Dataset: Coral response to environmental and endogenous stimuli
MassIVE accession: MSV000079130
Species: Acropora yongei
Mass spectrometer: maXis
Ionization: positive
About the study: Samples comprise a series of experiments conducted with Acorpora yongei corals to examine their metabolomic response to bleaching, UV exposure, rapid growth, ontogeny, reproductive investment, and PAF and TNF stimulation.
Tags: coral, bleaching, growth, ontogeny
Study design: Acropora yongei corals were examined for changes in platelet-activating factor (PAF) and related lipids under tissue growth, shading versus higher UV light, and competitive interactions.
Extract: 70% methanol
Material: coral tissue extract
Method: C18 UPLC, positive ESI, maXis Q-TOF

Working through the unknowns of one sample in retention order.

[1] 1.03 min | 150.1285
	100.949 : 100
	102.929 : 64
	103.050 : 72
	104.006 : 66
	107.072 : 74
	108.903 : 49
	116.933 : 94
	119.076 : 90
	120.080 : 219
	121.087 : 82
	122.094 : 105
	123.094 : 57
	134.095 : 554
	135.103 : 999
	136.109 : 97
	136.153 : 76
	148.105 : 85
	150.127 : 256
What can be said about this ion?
Ion formula C10H16N+; adduct and structure open. A better scan would help confirm this. (p = 0.91).
Assigned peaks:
150.127 precursor
134.095 C9H12N+ (loss of CH4)
120.080 C8H10N+ (loss of C2H6)

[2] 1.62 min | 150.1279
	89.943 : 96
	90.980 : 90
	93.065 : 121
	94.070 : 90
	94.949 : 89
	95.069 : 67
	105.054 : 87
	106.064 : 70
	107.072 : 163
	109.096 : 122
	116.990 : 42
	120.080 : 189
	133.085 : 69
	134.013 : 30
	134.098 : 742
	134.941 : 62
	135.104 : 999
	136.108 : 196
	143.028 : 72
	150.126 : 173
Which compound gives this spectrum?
Ion formula C10H16N+; adduct and structure open. Class: Pyridines and derivatives. A better scan would help confirm this. (p = 0.95).
Assigned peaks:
150.126 precursor
134.098 C9H12N+ (loss of CH4)
120.080 C8H10N+ (loss of C2H6)
106.064 C7H8N+ (loss of C3H8)

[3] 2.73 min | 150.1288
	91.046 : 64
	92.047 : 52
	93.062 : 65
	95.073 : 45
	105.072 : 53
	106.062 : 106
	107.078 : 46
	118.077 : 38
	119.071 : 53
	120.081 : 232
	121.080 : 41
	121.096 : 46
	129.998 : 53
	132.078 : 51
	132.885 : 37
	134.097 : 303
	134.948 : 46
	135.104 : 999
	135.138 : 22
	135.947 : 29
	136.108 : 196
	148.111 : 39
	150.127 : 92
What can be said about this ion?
Ion formula C10H16N+; adduct and structure open. Class: Pyridines and derivatives. A better scan would help confirm this. (p = 0.98).
Assigned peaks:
150.127 precursor
134.097 C9H12N+ (loss of CH4)
120.081 C8H10N+ (loss of C2H6)

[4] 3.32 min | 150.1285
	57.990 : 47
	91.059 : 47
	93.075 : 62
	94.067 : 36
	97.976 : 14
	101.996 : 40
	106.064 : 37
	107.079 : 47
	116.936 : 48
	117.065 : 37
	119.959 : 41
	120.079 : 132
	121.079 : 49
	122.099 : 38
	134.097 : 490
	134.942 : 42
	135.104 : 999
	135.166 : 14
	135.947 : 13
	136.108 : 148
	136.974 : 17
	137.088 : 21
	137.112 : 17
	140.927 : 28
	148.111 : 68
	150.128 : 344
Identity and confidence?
Ion formula C10H16N+; adduct and structure open. Class: Pyridines and derivatives. A better scan would help confirm this. (p = 0.95).
Assigned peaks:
150.128 precursor
134.097 C9H12N+ (loss of CH4)
120.079 C8H10N+ (loss of C2H6)

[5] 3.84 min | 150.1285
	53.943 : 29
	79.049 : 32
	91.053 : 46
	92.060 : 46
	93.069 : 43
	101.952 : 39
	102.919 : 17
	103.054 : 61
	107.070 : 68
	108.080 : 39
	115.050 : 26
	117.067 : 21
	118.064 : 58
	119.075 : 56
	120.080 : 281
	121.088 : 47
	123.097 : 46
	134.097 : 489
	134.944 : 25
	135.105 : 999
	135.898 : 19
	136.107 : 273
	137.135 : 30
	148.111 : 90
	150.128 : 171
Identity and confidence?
Best ion formula, uncertain: C10H16N+. A better scan would help confirm this. (p = 0.89).
Assigned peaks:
150.128 precursor
134.097 C9H12N+ (loss of CH4)
120.080 C8H10N+ (loss of C2H6)
93.069 C7H9+ (loss of C3H7N)
91.053 C7H7+ (loss of C3H9N)

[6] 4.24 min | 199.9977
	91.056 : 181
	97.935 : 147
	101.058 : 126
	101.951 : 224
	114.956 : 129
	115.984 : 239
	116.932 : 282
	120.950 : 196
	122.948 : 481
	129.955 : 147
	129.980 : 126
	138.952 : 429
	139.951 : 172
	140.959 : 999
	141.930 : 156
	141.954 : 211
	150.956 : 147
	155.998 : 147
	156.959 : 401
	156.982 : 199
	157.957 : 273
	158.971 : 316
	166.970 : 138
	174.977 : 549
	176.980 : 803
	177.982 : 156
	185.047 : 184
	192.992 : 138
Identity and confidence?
Reads as inorganic or metal-containing ion. A better scan would help confirm this. (p = 0.71)

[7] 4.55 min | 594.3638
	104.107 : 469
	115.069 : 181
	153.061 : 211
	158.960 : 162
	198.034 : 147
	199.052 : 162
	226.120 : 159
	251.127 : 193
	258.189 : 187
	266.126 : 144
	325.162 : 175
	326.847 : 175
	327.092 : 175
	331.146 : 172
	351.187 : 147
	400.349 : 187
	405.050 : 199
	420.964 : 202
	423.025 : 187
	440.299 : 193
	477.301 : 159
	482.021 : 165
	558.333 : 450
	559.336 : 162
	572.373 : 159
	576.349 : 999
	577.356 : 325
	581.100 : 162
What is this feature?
Best ion formula, uncertain: C32H52NO9+. (p = 0.57).
Candidates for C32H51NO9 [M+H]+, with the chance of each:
Protoveratridine, CCC(C)C(=O)OC1CCC2(C)C3CC(O)C4C5(O)C(O)C(O)C6C(CN7CC(C)CCC7C6(C)O)C5CC42OC13O, p=0.11
CCC(C)C(=O)C12CC(O)C3C4(O)C(O)C(O)C5C(CN6CC(C)CCC6C5(C)O)C4CC34OC1(O)C(O)CCC42C, p=0.07
none of these, p=0.82
Assigned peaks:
576.349 C32H50NO8+ (loss of H2O)
440.299 C24H42NO6+
266.126 C10H20NO7+
251.127 C14H19O4+
104.107 C5H14NO+

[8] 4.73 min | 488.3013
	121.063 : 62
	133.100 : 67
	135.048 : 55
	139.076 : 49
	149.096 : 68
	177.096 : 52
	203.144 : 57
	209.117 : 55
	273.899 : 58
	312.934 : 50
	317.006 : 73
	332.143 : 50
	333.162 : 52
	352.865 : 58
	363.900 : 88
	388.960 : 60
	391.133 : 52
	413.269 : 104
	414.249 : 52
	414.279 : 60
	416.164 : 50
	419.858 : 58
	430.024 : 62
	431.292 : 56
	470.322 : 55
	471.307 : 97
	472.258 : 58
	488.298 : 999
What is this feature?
Best ion formula, uncertain: C26H43NNaO6+. A better scan would help confirm this.

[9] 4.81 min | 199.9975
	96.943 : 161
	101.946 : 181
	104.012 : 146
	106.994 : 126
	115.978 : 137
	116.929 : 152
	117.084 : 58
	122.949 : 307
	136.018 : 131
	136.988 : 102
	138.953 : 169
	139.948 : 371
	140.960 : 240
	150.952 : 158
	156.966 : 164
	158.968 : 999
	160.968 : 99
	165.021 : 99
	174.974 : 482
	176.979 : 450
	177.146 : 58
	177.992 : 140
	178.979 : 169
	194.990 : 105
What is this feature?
Reads as inorganic or metal-containing ion. A better scan would help confirm this. (p = 0.74)

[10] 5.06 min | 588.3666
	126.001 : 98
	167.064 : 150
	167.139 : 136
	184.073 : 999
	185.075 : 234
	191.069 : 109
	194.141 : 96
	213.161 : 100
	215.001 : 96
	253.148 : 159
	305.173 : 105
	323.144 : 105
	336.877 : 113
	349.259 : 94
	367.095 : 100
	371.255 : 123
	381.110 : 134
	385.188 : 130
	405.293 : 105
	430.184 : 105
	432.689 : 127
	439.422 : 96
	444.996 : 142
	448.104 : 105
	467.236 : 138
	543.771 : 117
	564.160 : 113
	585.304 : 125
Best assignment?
Best ion formula, uncertain: C30H55NO8P+. A better scan would help confirm this.

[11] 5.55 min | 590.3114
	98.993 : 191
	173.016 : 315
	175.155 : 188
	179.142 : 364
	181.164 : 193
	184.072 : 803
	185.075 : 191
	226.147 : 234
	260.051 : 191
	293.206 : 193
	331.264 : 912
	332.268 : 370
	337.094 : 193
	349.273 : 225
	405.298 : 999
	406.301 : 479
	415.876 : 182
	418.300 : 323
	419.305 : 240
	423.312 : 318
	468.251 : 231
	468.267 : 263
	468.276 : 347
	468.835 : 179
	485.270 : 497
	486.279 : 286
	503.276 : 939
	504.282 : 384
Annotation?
Ion C28H49NO10P+, likely [M+H]+ of C28H48NO10P; structure open. A better scan would help confirm this. (p = 0.78).
Candidates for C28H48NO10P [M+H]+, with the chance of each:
CCCCCc1oc(C=CCCCCCCCCC(=O)OCC(O)COP(=O)(O)OCC(N)C(=O)O)c(C)c1C (in silico), p=0.12
none of these, p=0.88
Assigned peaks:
503.276 C25H44O8P+ (loss of C3H5NO2)
486.279 C21H45NO9P+
468.267 C21H43NO8P+
468.251 C24H39NO6P+
423.312 C25H43O5+
405.298 C25H41O4+
349.273 C22H37O3+
331.264 C22H35O2+
184.072 C5H15NO4P+
179.142 C12H19O+

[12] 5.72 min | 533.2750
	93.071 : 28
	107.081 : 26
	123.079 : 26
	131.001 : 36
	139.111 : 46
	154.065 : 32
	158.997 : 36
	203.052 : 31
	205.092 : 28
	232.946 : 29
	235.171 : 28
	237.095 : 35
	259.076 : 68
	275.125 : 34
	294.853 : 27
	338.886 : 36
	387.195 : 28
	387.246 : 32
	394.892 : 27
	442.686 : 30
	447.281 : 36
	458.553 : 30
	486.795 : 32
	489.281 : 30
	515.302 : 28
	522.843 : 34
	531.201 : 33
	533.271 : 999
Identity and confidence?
Best ion formula, uncertain: C27H42NaO9+. Another ion of the same compound would help confirm this.

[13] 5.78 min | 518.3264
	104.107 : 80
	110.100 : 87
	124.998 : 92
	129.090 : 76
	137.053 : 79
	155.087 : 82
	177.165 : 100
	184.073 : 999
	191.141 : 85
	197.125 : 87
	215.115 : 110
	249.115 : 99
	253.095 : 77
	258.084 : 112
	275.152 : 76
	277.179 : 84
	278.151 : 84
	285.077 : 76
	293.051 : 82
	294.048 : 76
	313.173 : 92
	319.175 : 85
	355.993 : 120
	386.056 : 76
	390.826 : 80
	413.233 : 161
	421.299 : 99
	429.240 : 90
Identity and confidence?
A weak lead: LPC 18:3, C26H48NO7P, [M+H]+. A better scan would help confirm this. (p = 0.52).
Assigned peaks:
429.240 C22H38O6P+ (loss of C4H11NO)
277.179 C17H25O3+
191.141 C13H19O+
184.073 C5H15NO4P+
177.165 C13H21+
155.087 C12H11+
129.090 C7H13O2+
124.998 C2H6O4P+
104.107 C5H14NO+

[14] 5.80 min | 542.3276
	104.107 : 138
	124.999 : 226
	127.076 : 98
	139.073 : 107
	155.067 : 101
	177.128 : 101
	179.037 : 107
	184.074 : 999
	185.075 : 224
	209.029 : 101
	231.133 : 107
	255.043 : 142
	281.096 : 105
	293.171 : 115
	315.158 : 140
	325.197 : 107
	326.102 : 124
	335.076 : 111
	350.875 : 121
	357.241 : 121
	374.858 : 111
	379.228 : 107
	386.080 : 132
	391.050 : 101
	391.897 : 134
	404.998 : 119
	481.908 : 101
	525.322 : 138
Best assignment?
Ion C28H49NO7P+, likely [M+H]+ of C28H48NO7P; structure open. A better scan would help confirm this. (p = 0.83).
Assigned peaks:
315.158 C12H28O7P+
293.171 C17H25O4+
177.128 C12H17O+
139.073 C8H11O2+
127.076 C7H11O2+
124.999 C2H6O4P+
104.107 C5H14NO+

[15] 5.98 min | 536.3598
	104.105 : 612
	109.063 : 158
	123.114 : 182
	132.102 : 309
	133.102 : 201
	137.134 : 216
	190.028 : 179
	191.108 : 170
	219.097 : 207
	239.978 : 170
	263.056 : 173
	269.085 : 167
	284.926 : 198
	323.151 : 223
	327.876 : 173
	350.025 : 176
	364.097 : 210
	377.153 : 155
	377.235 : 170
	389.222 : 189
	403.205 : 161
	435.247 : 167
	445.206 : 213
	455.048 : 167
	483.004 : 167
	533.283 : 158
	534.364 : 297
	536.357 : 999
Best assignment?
Best ion formula, uncertain: C30H50NO7+. A better scan would help confirm this.

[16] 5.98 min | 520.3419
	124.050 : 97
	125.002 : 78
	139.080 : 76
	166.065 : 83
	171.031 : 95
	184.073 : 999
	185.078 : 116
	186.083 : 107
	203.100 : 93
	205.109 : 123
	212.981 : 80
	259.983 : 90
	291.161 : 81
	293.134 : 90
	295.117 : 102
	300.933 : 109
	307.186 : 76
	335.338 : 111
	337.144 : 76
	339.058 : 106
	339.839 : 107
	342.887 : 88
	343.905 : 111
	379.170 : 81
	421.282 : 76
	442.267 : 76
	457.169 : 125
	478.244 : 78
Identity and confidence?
Best ion formula, uncertain: C26H51NO7P+. Class: Glycerophospholipids. (p = 0.71).
Assigned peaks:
442.267 C23H41NO5P+ (loss of C3H10O2)
337.144 C14H26O7P+
184.073 C5H15NO4P+
166.065 C12H8N+

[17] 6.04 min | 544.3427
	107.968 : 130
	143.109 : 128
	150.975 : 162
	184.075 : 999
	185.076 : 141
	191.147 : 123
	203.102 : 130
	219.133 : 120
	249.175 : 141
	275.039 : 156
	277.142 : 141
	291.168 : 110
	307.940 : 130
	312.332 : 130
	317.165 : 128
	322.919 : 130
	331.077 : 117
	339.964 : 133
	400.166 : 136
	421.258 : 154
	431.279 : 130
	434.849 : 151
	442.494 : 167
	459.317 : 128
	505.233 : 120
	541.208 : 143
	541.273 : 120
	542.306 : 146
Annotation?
Ion formula C28H51NO7P+; adduct and structure open. A better scan would help confirm this.

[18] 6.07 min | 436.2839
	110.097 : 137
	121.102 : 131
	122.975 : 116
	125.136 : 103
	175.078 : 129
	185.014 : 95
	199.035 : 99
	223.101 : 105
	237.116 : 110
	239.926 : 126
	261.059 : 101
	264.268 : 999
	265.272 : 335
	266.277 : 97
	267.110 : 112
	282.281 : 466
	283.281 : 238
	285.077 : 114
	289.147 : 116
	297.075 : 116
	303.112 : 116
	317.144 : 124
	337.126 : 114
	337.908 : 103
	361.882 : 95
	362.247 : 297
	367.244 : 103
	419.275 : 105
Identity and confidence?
Best ion formula, uncertain: C21H43NO6P+.

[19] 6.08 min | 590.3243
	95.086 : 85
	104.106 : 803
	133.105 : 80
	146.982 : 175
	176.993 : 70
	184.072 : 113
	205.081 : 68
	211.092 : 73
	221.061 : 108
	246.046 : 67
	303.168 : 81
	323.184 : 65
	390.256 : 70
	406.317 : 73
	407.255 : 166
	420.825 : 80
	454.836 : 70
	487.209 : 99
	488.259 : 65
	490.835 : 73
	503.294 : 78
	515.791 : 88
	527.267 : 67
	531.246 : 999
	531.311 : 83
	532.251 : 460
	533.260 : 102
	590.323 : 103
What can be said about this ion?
A weak lead: LPC 22:6, C30H50NO7P, [M+Na]+. (p = 0.52).
Assigned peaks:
590.323 precursor
533.260 C27H43NaO7P+ (loss of C3H7N)
531.246 C27H41NaO7P+ (loss of C3H9N)
303.168 C13H29NaO4P+
211.092 C9H16NaO4+
146.982 C2H5NaO4P+
104.106 C5H14NO+
95.086 C7H11+
